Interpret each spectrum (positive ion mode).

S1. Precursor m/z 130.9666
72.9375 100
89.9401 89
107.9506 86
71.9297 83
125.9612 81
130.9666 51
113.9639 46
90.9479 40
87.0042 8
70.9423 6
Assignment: Likely inorganic or metal-containing ion. It comes off at 124 s.

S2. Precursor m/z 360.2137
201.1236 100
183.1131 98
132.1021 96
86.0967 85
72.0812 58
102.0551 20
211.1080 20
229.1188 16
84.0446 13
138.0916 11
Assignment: Tentatively Glu-Val-Leu, CC(C)CC(NC(=O)C(NC(=O)C(N)CCC(=O)O)C(C)C)C(=O)O or a related isomer (C16H29N3O6, [M+H]+). Class: Carboxylic acids and derivatives. It comes off at 125 s.
Assigned peaks: m/z 72.0812 C4H10N+ | m/z 84.0446 C4H6NO+ | m/z 86.0967 C5H12N+ | m/z 102.0551 C4H8NO2+ | m/z 132.1021 C6H14NO2+ | m/z 138.0916 C8H12NO+ | m/z 183.1131 C9H15N2O2+ | m/z 201.1236 C9H17N2O3+ | m/z 211.1080 C10H15N2O3+ | m/z 229.1188 C10H17N2O4+
Structure candidates for C16H29N3O6 [M+H]+, most likely first: Glu-Val-Leu, CC(C)CC(NC(=O)C(NC(=O)C(N)CCC(=O)O)C(C)C)C(=O)O 36% | Glu-Val-Ile, CCC(C)C(NC(=O)C(NC(=O)C(N)CCC(=O)O)C(C)C)C(=O)O 5% | not listed 59%

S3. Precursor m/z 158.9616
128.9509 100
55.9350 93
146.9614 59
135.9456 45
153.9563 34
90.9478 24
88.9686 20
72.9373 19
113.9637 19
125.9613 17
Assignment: Likely inorganic or metal-containing ion. It comes off at 193 s.

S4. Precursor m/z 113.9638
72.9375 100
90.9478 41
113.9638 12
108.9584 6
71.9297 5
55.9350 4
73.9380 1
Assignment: Likely inorganic or metal-containing ion. It comes off at 197 s.

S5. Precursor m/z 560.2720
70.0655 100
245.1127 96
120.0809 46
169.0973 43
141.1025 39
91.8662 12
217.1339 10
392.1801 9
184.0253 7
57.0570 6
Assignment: Likely CC(N)C(=O)N1CCCC1C(=O)NC(Cc1ccccc1)C(=O)N1CCCC1C(=O)NC(CCC(=O)O)C(=O)O or a close isomer (C27H37N5O8, [M+H]+). Class: Polypeptides. It comes off at 160 s.
Assigned peaks: m/z 70.0655 C4H8N+ | m/z 120.0809 C8H10N+ | m/z 141.1025 C7H13N2O+ | m/z 169.0973 C8H13N2O2+ | m/z 217.1339 C13H17N2O+ | m/z 245.1127 C10H17N2O5+
Structure candidates for C27H37N5O8 [M+H]+, most likely first: CC(N)C(=O)N1CCCC1C(=O)NC(Cc1ccccc1)C(=O)N1CCCC1C(=O)NC(CCC(=O)O)C(=O)O 76% | not listed 24%

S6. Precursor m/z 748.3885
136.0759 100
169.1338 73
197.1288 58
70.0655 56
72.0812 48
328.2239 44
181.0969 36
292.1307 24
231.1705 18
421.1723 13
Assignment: Tentatively CC(C)CC(NC(=O)C(NC(=O)C1CCCN1C(=O)C(CCC(=O)O)NC(=O)C(CCC(N)=O)NC(=O)C(N)Cc1ccc(O)cc1)C(C)C)C(=O)O or a related isomer (C35H53N7O11, [M+H]+). Class: Carboxylic acids and derivatives. It comes off at 180 s.
Assigned peaks: m/z 70.0655 C4H8N+ | m/z 72.0812 C4H10N+ | m/z 136.0759 C8H10NO+ | m/z 169.1338 C9H17N2O+ | m/z 181.0969 C9H13N2O2+ | m/z 197.1288 C10H17N2O2+ | m/z 231.1705 C11H23N2O3+ | m/z 292.1307 C15H14N7+
Structure candidates for C35H53N7O11 [M+H]+, most likely first: CC(C)CC(NC(=O)C(NC(=O)C1CCCN1C(=O)C(CCC(=O)O)NC(=O)C(CCC(N)=O)NC(=O)C(N)Cc1ccc(O)cc1)C(C)C)C(=O)O 54% | not listed 46%

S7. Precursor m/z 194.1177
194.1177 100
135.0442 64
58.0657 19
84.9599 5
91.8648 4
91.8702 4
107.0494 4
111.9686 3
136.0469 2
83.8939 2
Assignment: [M]+ of C11H16NO2; best candidate, uncertain: (4-carboxyphenyl)methyl-trimethylazanium, C[N+](C)(C)Cc1ccc(C(=O)O)cc1. It comes off at 163 s.
Assigned peaks: m/z 58.0657 C3H8N+ | m/z 107.0494 C7H7O+ loss of C4H9NO | m/z 135.0442 C8H7O2+ loss of C3H9N | m/z 194.1177 precursor
Structure candidates for C11H16NO2 [M]+, most likely first: (4-carboxyphenyl)methyl-trimethylazanium, C[N+](C)(C)Cc1ccc(C(=O)O)cc1 57% | (3-carboxyphenyl)methyl-trimethylazanium, C[N+](C)(C)Cc1cccc(C(=O)O)c1 6% | not listed 37%

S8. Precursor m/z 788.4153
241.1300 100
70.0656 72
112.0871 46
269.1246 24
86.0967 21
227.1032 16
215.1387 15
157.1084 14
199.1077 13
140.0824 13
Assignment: C33H58N9O13+; most likely C33H57N9O13 as [M+H]+. No structure assigned. Class: Polypeptides. It comes off at 155 s.
Assigned peaks: m/z 70.0656 C4H8N+ | m/z 86.0967 C5H12N+ | m/z 112.0871 C5H10N3+ | m/z 140.0824 C6H10N3O+ | m/z 157.1084 C6H13N4O+ | m/z 199.1077 C9H15N2O3+ | m/z 215.1387 C10H19N2O3+ | m/z 227.1032 C10H15N2O4+ | m/z 241.1300 C10H17N4O3+ | m/z 269.1246 C11H17N4O4+

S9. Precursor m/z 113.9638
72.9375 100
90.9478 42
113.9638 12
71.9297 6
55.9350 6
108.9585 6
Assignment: Likely inorganic or metal-containing ion. It comes off at 158 s.

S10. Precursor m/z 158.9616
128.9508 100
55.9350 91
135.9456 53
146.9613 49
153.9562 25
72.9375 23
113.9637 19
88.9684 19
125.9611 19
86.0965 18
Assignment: Likely inorganic or metal-containing ion. It comes off at 162 s.

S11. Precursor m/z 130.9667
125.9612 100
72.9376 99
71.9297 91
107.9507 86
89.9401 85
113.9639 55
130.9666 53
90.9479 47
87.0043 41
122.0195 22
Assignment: Reads as iron adduct ion (FeC2H5NO2+). It comes off at 205 s.

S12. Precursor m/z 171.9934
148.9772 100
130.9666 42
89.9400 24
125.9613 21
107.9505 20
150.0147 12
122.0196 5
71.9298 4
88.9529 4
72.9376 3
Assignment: Likely inorganic or metal-containing ion. It comes off at 215 s.

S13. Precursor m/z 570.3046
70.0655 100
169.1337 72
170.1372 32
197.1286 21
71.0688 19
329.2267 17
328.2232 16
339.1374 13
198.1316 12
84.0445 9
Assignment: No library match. No confident formula. It comes off at 186 s.

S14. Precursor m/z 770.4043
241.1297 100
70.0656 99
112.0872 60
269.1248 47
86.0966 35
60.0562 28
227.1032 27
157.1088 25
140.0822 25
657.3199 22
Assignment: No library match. No confident formula. It comes off at 138 s.

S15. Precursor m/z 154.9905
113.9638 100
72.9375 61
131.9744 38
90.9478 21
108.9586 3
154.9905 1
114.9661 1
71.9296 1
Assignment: Likely inorganic or metal-containing ion. It comes off at 189 s.

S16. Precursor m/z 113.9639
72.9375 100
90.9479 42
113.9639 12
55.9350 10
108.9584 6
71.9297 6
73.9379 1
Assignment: Likely inorganic or metal-containing ion. It comes off at 123 s.

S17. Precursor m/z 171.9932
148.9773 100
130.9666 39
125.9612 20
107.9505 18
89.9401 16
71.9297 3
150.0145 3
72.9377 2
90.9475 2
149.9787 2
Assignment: Likely inorganic or metal-containing ion. It comes off at 130 s.

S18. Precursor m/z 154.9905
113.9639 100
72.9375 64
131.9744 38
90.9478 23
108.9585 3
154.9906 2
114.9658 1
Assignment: Likely inorganic or metal-containing ion. It comes off at 220 s.

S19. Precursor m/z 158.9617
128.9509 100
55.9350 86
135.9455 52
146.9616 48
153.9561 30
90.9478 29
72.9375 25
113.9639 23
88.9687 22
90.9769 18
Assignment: Likely inorganic or metal-containing ion. It comes off at 125 s.

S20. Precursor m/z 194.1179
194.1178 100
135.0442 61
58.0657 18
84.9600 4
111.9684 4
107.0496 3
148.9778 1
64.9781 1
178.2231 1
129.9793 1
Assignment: [M]+ of C11H16NO2; best candidate, uncertain: (4-carboxyphenyl)methyl-trimethylazanium, C[N+](C)(C)Cc1ccc(C(=O)O)cc1. It comes off at 205 s.
Assigned peaks: m/z 58.0657 C3H8N+ | m/z 107.0496 C7H7O+ loss of C4H9NO | m/z 135.0442 C8H7O2+ loss of C3H9N | m/z 194.1178 precursor
Structure candidates for C11H16NO2 [M]+, most likely first: (4-carboxyphenyl)methyl-trimethylazanium, C[N+](C)(C)Cc1ccc(C(=O)O)cc1 58% | (3-carboxyphenyl)methyl-trimethylazanium, C[N+](C)(C)Cc1cccc(C(=O)O)c1 6% | not listed 36%

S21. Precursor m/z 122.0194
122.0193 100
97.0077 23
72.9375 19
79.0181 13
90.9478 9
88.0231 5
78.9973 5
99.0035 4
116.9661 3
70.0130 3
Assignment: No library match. No confident formula. It comes off at 169 s.

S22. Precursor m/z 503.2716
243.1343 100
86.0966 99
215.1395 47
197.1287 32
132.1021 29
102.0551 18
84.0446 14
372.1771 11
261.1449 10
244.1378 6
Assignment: Tentatively CC(C)CC(N)C(=O)NC(CCC(=O)O)C(=O)NC(CCC(=O)O)C(=O)NC(CC(C)C)C(=O)O or a related isomer (C22H38N4O9, [M+H]+). Class: Polypeptides. It comes off at 159 s.
Assigned peaks: m/z 84.0446 C4H6NO+ | m/z 86.0966 C5H12N+ | m/z 102.0551 C4H8NO2+ | m/z 132.1021 C6H14NO2+ | m/z 197.1287 C10H17N2O2+ | m/z 215.1395 C10H19N2O3+ | m/z 243.1343 C11H19N2O4+ | m/z 261.1449 C11H21N2O5+ | m/z 372.1771 C16H26N3O7+
Structure candidates for C22H38N4O9 [M+H]+, most likely first: CC(C)CC(N)C(=O)NC(CCC(=O)O)C(=O)NC(CCC(=O)O)C(=O)NC(CC(C)C)C(=O)O 34% | not listed 66%

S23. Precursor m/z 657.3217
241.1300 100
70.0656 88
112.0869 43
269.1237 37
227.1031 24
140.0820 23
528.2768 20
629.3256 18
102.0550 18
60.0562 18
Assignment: Best ion formula, uncertain: C30H46N6NaO9+. This ion alone may not settle the call. It comes off at 142 s.
Assigned peaks: m/z 70.0656 C4H8N+ | m/z 102.0550 C4H8NO2+ | m/z 112.0869 C5H10N3+ | m/z 140.0820 C6H10N3O+ | m/z 227.1031 C10H15N2O4+ | m/z 241.1300 C10H17N4O3+ | m/z 269.1237 C10H21O8+ | m/z 528.2768 C22H41N4NaO9+• | m/z 629.3256 C29H46N6NaO8+ loss of CO

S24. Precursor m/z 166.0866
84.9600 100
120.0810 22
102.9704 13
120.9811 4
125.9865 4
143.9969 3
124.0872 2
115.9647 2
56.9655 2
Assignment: Composition C9H12NO2+; not identified further. Some main peaks are unassigned, so the spectrum may be mixed. It comes off at 224 s.

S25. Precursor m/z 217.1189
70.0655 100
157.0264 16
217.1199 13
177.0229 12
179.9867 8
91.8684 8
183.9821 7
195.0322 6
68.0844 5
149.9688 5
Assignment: C9H17N2O4+; most likely C9H16N2O4 as [M+H]+. No structure assigned. Class: Carboxylic acids and derivatives. It comes off at 149 s.
Assigned peaks: m/z 70.0655 C4H8N+ | m/z 217.1199 precursor

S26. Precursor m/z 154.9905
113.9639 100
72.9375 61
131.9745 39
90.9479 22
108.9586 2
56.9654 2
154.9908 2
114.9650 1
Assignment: Likely inorganic or metal-containing ion. It comes off at 152 s.

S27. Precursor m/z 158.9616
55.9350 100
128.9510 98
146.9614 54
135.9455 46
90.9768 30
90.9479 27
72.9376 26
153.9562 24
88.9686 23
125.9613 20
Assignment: Likely inorganic or metal-containing ion. It comes off at 223 s.

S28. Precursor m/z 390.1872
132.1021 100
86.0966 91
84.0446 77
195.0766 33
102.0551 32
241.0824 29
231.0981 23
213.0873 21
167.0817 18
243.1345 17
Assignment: Tentatively Glu-Glu-Leu, CC(C)CC(NC(=O)C(CCC(=O)O)NC(=O)C(N)CCC(=O)O)C(=O)O or a related isomer (C16H27N3O8, [M+H]+). Class: Polypeptides. It comes off at 155 s.
Assigned peaks: m/z 84.0446 C4H6NO+ | m/z 86.0966 C5H12N+ | m/z 102.0551 C4H8NO2+ | m/z 132.1021 C6H14NO2+ | m/z 167.0817 C8H11N2O2+ | m/z 195.0766 C9H11N2O3+ | m/z 213.0873 C9H13N2O4+ | m/z 231.0981 C9H15N2O5+ | m/z 241.0824 C10H13N2O5+ | m/z 243.1345 C11H19N2O4+
Structure candidates for C16H27N3O8 [M+H]+, most likely first: Glu-Glu-Leu, CC(C)CC(NC(=O)C(CCC(=O)O)NC(=O)C(N)CCC(=O)O)C(=O)O 34% | Glu-Glu-Ile, CCC(C)C(NC(=O)C(CCC(=O)O)NC(=O)C(N)CCC(=O)O)C(=O)O 10% | not listed 56%

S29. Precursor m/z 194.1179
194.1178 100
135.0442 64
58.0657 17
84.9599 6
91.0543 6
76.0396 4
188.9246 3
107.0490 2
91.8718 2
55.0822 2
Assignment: [M]+ of C11H16NO2; best candidate, uncertain: (4-carboxyphenyl)methyl-trimethylazanium, C[N+](C)(C)Cc1ccc(C(=O)O)cc1. It comes off at 126 s.
Assigned peaks: m/z 58.0657 C3H8N+ | m/z 76.0396 C2H6NO2+ | m/z 91.0543 C7H7+ | m/z 135.0442 C8H7O2+ loss of C3H9N | m/z 194.1178 precursor
Structure candidates for C11H16NO2 [M]+, most likely first: (4-carboxyphenyl)methyl-trimethylazanium, C[N+](C)(C)Cc1ccc(C(=O)O)cc1 56% | (3-carboxyphenyl)methyl-trimethylazanium, C[N+](C)(C)Cc1cccc(C(=O)O)c1 6% | not listed 38%

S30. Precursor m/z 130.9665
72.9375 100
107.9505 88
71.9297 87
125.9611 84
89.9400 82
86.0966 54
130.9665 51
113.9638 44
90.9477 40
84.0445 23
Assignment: Reads as iron adduct ion (FeC2H5NO2+). It comes off at 171 s.

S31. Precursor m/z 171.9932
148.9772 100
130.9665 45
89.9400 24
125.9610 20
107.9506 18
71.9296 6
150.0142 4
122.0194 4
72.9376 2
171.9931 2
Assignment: Likely inorganic or metal-containing ion. It comes off at 176 s.

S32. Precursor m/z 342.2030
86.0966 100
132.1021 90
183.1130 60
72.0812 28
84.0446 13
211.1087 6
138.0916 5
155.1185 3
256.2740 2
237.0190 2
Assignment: C16H28N3O5+; most likely C16H27N3O5 as [M+H]+. No structure assigned. Class: Carboxylic acids and derivatives. It comes off at 126 s.
Assigned peaks: m/z 72.0812 C4H10N+ | m/z 84.0446 C4H6NO+ | m/z 86.0966 C5H12N+ | m/z 132.1021 C6H14NO2+ | m/z 138.0916 C8H12NO+ | m/z 183.1130 C9H15N2O2+ | m/z 211.1087 C10H15N2O3+
Structure candidates for C16H27N3O5 [M+H]+, most likely first: CC(C)CC(NC(=O)C(NC(=O)C1CCC(=O)N1)C(C)C)C(=O)O (in silico) 9% | CCC(C)C(NC(=O)C(NC(=O)C1CCC(=O)N1)C(C)C)C(=O)O (in silico) 4% | not listed 87%

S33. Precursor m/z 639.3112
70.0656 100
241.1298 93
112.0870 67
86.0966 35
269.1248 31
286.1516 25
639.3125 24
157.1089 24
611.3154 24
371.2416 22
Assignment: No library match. No confident formula. Losses from the precursor: CO to 611.3154. It comes off at 154 s.

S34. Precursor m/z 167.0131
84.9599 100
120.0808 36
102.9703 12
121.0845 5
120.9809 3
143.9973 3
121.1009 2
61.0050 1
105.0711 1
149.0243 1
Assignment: Reads as calcium adduct ion (CaC5H7N2O2+). It comes off at 184 s.

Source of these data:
Species: Pseudomonas psychrophila
Instrument: Q Exactive
Preparation in this study: Bacterial SPE extracts; C18 reversed-phase UHPLC, Thermo Q Exactive, positive polarity LC-MS/MS.
Method: C18 RP, positive, Q Exactive
Title: Pseudomonas psychrophila strain JB418 W and M
